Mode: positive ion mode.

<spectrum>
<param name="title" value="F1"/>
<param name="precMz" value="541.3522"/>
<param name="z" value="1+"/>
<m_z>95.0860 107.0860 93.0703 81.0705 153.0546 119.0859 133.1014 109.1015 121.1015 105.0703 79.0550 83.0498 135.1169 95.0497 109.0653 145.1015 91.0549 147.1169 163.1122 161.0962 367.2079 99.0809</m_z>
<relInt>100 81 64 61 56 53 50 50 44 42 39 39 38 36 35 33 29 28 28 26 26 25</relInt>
<annotation>"C7H11+" "C8H11+" "C7H9+" "C6H9+" "C8H9O3+" "C9H11+" "C10H13+" "C8H13+" "C9H13+" "C8H9+" "C6H7+" "C5H7O+" "C10H15+" "C6H7O+" "C7H9O+" "C11H13+" "C7H7+" "C11H15+" "C11H15O+" "C11H13O+" "" "C6H11O+"</annotation>
</spectrum>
Likely formula C33H48O6 ([M+H]+, ion C33H49O6+). (p = 0.72). RT 748 s.
Possible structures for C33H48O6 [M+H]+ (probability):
  0.19 Leptomycin, CCC(C=CC1OC(=O)C=CC1C)=CC(C)CC=CC(C)=CC(C)C(=O)C(C)C(O)C(C)CC(C)=CC(=O)O
  0.81 none of these

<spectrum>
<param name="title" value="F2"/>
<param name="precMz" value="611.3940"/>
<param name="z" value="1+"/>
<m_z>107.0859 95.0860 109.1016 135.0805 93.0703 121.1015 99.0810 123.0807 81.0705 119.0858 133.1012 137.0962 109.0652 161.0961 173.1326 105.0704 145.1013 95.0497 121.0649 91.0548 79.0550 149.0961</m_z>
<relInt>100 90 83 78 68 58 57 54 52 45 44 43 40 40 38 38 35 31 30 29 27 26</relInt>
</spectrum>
Ranked ion formulas (unconfirmed): C37H55O7+ 0.80. Top candidate: [M+H]+ of C37H54O7. If C37H55O7+: assigned ions: 173.1326 C13H17+, 161.0961 C11H13O+, 149.0961 C10H13O+, 145.1013 C11H13+, 137.0962 C9H13O+, 135.0805 C9H11O+, 133.1012 C10H13+, 123.0807 C8H11O+, 121.1015 C9H13+, 121.0649 C8H9O+, 119.0858 C9H11+, 109.1016 C8H13+, 109.0652 C7H9O+, 107.0859 C8H11+, 105.0704 C8H9+, 99.0810 C6H11O+, 95.0860 C7H11+, 95.0497 C6H7O+, 93.0703 C7H9+, 91.0548 C7H7+, 81.0705 C6H9+, 79.0550 C6H7+. RT 739 s.

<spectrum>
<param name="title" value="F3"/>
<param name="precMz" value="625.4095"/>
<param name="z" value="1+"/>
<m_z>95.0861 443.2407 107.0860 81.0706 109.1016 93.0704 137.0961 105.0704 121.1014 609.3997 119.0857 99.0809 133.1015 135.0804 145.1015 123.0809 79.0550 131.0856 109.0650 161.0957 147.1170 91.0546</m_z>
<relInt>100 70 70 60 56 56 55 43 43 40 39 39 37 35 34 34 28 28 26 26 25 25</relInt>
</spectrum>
Small ions: 147.1170 C11H15+, 145.1015 C11H13+, 137.0961 C9H13O+, 135.0804 C9H11O+, 133.1015 C10H13+, 131.0856 C10H11+, 123.0809 C8H11O+, 121.1014 C9H13+, 119.0857 C9H11+, 109.1016 C8H13+, 109.0650 C7H9O+, 107.0860 C8H11+, 105.0704 C8H9+, 99.0809 C6H11O+, 95.0861 C7H11+, 93.0704 C7H9+, 91.0546 C7H7+. RT 786 s.

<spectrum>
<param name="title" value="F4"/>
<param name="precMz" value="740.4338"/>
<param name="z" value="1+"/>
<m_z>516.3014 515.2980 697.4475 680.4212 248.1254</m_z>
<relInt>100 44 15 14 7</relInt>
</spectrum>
Ion formula probably C40H63NNaO10+. RT 744 s.

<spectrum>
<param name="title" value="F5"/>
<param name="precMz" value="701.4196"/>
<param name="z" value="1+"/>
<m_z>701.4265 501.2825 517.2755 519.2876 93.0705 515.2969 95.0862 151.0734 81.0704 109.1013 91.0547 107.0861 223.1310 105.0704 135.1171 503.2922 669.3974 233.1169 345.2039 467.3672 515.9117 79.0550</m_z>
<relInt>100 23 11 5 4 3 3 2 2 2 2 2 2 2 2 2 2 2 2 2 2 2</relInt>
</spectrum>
Small ions: 135.1171 C10H15+, 109.1013 C8H13+, 107.0861 C8H11+, 105.0704 C8H9+, 93.0705 C7H9+, 91.0547 C7H7+, 81.0704 C6H9+. RT 730 s.

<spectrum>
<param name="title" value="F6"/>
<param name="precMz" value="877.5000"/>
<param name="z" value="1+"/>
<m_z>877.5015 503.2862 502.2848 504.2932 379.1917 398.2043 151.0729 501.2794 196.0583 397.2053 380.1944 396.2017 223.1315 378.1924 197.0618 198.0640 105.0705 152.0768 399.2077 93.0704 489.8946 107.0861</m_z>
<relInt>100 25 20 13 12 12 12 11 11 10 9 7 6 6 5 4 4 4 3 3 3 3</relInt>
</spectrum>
Small ions: 107.0861 C8H11+, 93.0704 C7H9+. RT 738 s.

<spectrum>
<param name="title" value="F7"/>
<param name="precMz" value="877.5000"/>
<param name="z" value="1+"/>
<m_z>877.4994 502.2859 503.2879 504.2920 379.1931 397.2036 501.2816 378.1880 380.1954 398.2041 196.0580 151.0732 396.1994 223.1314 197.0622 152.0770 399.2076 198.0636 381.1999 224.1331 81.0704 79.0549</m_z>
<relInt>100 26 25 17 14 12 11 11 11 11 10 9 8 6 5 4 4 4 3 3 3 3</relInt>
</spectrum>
Small ions: 81.0704 C6H9+. RT 737 s.

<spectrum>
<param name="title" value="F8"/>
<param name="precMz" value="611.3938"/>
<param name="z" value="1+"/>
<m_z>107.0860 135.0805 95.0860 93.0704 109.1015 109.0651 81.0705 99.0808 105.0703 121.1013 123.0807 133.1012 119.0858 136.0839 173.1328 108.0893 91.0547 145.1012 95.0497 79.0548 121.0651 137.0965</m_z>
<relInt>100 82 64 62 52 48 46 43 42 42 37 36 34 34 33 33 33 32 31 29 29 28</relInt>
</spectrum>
Ranked ion formulas (unconfirmed): C37H55O7+ 0.76. Top candidate: [M+H]+ of C37H54O7. If C37H55O7+: main product ions: 173.1328 C13H17+, 145.1012 C11H13+, 137.0965 C9H13O+, 135.0805 C9H11O+, 133.1012 C10H13+, 123.0807 C8H11O+, 121.1013 C9H13+, 121.0651 C8H9O+, 119.0858 C9H11+, 109.1015 C8H13+, 109.0651 C7H9O+, 107.0860 C8H11+, 105.0703 C8H9+, 99.0808 C6H11O+, 95.0860 C7H11+, 95.0497 C6H7O+, 93.0704 C7H9+, 91.0547 C7H7+, 81.0705 C6H9+, 79.0548 C6H7+. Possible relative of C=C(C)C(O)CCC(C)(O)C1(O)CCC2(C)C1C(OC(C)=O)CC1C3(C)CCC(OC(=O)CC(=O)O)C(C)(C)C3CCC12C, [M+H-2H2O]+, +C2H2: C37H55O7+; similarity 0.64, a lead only. RT 730 s.

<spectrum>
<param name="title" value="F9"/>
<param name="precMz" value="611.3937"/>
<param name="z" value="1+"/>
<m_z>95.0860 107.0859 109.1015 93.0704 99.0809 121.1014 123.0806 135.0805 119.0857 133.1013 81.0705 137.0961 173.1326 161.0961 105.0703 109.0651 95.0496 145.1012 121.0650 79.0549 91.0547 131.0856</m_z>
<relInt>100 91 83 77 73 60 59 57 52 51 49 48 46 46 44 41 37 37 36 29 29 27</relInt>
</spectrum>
Ranked ion formulas (unconfirmed): C37H55O7+ 0.80. Top candidate: [M+H]+ of C37H54O7. If C37H55O7+: peaks explained: 173.1326 C13H17+, 161.0961 C11H13O+, 145.1012 C11H13+, 137.0961 C9H13O+, 135.0805 C9H11O+, 133.1013 C10H13+, 131.0856 C10H11+, 123.0806 C8H11O+, 121.1014 C9H13+, 121.0650 C8H9O+, 119.0857 C9H11+, 109.1015 C8H13+, 109.0651 C7H9O+, 107.0859 C8H11+, 105.0703 C8H9+, 99.0809 C6H11O+, 95.0860 C7H11+, 95.0496 C6H7O+, 93.0704 C7H9+, 91.0547 C7H7+, 81.0705 C6H9+, 79.0549 C6H7+. RT 736 s.

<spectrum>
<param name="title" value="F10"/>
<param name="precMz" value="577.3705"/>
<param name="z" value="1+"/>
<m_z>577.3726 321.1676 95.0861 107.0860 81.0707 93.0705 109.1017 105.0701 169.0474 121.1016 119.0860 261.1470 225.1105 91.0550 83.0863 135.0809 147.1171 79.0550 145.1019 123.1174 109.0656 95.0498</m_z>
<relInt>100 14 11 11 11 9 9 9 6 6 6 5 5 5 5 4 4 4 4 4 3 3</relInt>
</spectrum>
Small ions: 147.1171 C11H15+, 135.0809 C9H11O+, 123.1174 C9H15+, 121.1016 C9H13+, 119.0860 C9H11+, 109.1017 C8H13+, 107.0860 C8H11+, 105.0701 C8H9+, 93.0705 C7H9+. RT 780 s.

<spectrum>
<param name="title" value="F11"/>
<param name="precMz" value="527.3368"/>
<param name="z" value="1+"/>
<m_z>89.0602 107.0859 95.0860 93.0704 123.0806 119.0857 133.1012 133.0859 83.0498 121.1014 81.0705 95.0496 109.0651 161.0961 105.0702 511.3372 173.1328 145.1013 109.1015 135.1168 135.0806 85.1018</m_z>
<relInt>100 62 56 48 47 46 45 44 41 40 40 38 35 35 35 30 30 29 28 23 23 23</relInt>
<annotation>"" "C8H11+" "C7H11+" "C7H9+" "C8H11O+" "C9H11+" "C10H13+" "" "C5H7O+" "C9H13+" "C6H9+" "C6H7O+" "C7H9O+" "C11H13O+" "C8H9+" "" "C13H17+" "C11H13+" "C8H13+" "C10H15+" "C9H11O+" "C6H13+"</annotation>
</spectrum>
Ion formula probably C32H47O6+. This scan alone may not settle the call. (p = 0.76). RT 738 s.

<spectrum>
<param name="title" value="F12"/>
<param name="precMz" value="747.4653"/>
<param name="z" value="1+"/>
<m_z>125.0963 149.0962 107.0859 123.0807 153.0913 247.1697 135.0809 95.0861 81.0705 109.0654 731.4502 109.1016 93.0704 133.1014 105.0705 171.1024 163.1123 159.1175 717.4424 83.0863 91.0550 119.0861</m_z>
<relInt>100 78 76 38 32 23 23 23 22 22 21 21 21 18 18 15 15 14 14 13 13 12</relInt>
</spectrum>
Small ions: 163.1123 C11H15O+, 159.1175 C12H15+, 153.0913 C9H13O2+, 149.0962 C10H13O+, 135.0809 C9H11O+, 133.1014 C10H13+, 125.0963 C8H13O+, 123.0807 C8H11O+, 119.0861 C9H11+, 109.1016 C8H13+, 109.0654 C7H9O+, 107.0859 C8H11+, 95.0861 C7H11+, 93.0704 C7H9+. Ranked ion formulas (unconfirmed): C40H68NaO11+ 0.24. RT 785 s.

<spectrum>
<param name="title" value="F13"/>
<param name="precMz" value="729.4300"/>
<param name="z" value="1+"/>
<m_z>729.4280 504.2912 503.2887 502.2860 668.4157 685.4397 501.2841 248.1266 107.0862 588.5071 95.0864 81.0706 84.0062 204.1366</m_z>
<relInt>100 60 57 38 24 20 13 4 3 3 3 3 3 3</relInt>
<annotation>"precursor" "" "C28H41NO7+•" "" "C37H59NNaO8+ (CH3NO2 lost)" "C37H62N2NaO8+ (CO2 lost)" "" "C12H19NNaO3+" "C8H11+" "" "C7H11+" "C6H9+" "CH3NNaO2+" "C11H19NNaO+"</annotation>
</spectrum>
Ion formula probably C38H62N2NaO10+. (p = 0.51). RT 729 s.

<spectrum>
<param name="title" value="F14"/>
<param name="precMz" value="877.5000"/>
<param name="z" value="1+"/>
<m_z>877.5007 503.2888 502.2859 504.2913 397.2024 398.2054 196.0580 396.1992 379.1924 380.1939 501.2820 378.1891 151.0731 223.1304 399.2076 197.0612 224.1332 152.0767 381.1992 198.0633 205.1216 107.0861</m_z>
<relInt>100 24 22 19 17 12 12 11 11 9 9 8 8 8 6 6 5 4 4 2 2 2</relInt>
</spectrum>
Small ions: 107.0861 C8H11+. RT 734 s.

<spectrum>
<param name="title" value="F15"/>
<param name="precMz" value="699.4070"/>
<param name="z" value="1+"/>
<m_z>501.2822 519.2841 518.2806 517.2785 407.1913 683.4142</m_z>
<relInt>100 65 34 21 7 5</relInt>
<annotation>"C27H42NaO7+" "" "" "C27H42NaO8+" "C18H31O10+" ""</annotation>
</spectrum>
Likely formula C38H60O10 ([M+Na]+, ion C38H60NaO10+). (p = 0.86). RT 746 s.

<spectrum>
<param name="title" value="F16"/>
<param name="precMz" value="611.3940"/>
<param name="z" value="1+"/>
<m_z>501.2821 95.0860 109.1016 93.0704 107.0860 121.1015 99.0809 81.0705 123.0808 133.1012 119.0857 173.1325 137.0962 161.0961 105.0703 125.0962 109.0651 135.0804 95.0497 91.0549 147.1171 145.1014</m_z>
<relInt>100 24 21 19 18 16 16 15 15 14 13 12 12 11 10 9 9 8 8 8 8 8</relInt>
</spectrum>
Small ions: 173.1325 C13H17+, 147.1171 C11H15+, 145.1014 C11H13+, 137.0962 C9H13O+, 135.0804 C9H11O+, 133.1012 C10H13+, 125.0962 C8H13O+, 123.0808 C8H11O+, 121.1015 C9H13+, 119.0857 C9H11+, 109.1016 C8H13+, 109.0651 C7H9O+, 107.0860 C8H11+, 105.0703 C8H9+, 99.0809 C6H11O+, 95.0860 C7H11+, 95.0497 C6H7O+, 93.0704 C7H9+. RT 754 s.

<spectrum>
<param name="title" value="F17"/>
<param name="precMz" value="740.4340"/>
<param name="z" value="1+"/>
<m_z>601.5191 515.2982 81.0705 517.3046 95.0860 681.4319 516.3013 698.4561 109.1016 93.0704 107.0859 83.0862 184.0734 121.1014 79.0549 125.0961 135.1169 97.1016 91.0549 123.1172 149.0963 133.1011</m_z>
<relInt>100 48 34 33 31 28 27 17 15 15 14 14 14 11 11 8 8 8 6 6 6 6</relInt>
<annotation>"" "C28H44NaO7+" "C6H9+" "C29H43NO7+•" "C7H11+" "" "" "" "C8H13+" "C7H9+" "C8H11+" "C6H11+" "C10H11NNaO+" "C9H13+" "C6H7+" "C8H13O+" "C10H15+" "C7H13+" "C7H7+" "C9H15+" "C10H13O+" "C10H13+"</annotation>
</spectrum>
Ion formula probably C40H63NNaO10+. Another ion of the same compound would help confirm this. (p = 0.88). RT 746 s.

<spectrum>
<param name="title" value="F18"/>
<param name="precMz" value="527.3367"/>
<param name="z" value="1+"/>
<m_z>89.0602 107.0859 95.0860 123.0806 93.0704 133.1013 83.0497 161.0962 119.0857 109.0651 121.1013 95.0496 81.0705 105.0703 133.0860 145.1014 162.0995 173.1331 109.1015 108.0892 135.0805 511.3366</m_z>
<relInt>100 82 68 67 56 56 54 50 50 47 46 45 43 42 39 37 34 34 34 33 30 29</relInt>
<annotation>"" "C8H11+" "C7H11+" "C8H11O+" "C7H9+" "C10H13+" "C5H7O+" "C11H13O+" "C9H11+" "C7H9O+" "C9H13+" "C6H7O+" "C6H9+" "C8H9+" "" "C11H13+" "" "C13H17+" "C8H13+" "" "C9H11O+" ""</annotation>
</spectrum>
Ion formula probably C32H47O6+. This scan alone may not settle the call. (p = 0.81). RT 735 s.

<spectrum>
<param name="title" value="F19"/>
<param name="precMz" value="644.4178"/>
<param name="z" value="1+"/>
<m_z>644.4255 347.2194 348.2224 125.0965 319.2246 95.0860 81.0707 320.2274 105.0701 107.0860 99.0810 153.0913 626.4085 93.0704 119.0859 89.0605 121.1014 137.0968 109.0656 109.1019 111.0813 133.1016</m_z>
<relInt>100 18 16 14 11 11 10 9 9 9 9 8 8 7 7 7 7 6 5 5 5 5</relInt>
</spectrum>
Mass differences fit H2O to 626.4085. Small ions: 153.0913 C9H13O2+, 133.1016 C10H13+, 125.0965 C8H13O+, 121.1014 C9H13+, 119.0859 C9H11+, 107.0860 C8H11+, 105.0701 C8H9+, 99.0810 C6H11O+, 95.0860 C7H11+, 93.0704 C7H9+. RT 768 s.

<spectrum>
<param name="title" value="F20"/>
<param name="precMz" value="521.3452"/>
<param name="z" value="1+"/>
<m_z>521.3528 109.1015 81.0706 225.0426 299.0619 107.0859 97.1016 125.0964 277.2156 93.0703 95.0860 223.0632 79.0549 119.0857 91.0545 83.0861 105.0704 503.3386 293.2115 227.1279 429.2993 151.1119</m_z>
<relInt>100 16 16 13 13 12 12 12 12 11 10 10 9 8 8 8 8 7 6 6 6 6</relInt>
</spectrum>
Small ions: 151.1119 C10H15O+, 125.0964 C8H13O+, 119.0857 C9H11+, 109.1015 C8H13+, 107.0859 C8H11+, 105.0704 C8H9+, 97.1016 C7H13+, 95.0860 C7H11+, 93.0703 C7H9+, 91.0545 C7H7+, 83.0861 C6H11+. RT 771 s.

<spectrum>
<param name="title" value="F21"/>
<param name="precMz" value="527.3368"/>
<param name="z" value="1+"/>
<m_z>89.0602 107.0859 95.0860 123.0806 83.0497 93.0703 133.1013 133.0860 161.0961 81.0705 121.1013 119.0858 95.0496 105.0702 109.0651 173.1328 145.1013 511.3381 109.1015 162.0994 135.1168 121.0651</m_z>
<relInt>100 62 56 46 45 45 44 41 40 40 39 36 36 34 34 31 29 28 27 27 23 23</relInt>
<annotation>"" "C8H11+" "C7H11+" "C8H11O+" "C5H7O+" "C7H9+" "C10H13+" "" "C11H13O+" "C6H9+" "C9H13+" "C9H11+" "C6H7O+" "C8H9+" "C7H9O+" "C13H17+" "C11H13+" "" "C8H13+" "" "C10H15+" "C8H9O+"</annotation>
</spectrum>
Ion formula probably C32H47O6+. This scan alone may not settle the call. (p = 0.81). RT 736 s.

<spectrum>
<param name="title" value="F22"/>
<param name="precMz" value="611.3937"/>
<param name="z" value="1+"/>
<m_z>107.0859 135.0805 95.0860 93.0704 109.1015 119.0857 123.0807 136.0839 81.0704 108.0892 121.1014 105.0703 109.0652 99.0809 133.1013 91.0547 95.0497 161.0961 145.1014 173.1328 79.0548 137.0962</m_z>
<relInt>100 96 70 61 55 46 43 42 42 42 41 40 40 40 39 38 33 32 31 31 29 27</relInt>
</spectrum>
Ranked ion formulas (unconfirmed): C37H55O7+ 0.74. Top candidate: [M+H]+ of C37H54O7. If C37H55O7+: fragment formulas: 173.1328 C13H17+, 161.0961 C11H13O+, 145.1014 C11H13+, 137.0962 C9H13O+, 135.0805 C9H11O+, 133.1013 C10H13+, 123.0807 C8H11O+, 121.1014 C9H13+, 119.0857 C9H11+, 109.1015 C8H13+, 109.0652 C7H9O+, 107.0859 C8H11+, 105.0703 C8H9+, 99.0809 C6H11O+, 95.0860 C7H11+, 95.0497 C6H7O+, 93.0704 C7H9+, 91.0547 C7H7+, 81.0704 C6H9+, 79.0548 C6H7+. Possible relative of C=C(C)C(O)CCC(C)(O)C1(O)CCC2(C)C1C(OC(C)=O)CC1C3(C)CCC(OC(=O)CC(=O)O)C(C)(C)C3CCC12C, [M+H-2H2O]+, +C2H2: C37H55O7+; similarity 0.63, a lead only. RT 730 s.

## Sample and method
Organism or sample type: Streptomyces clavuligerus
Sample metadata: genotype: wild type; strain: ATCC 27064
Data set: Streptomyces clavuligerus Lab
Accession: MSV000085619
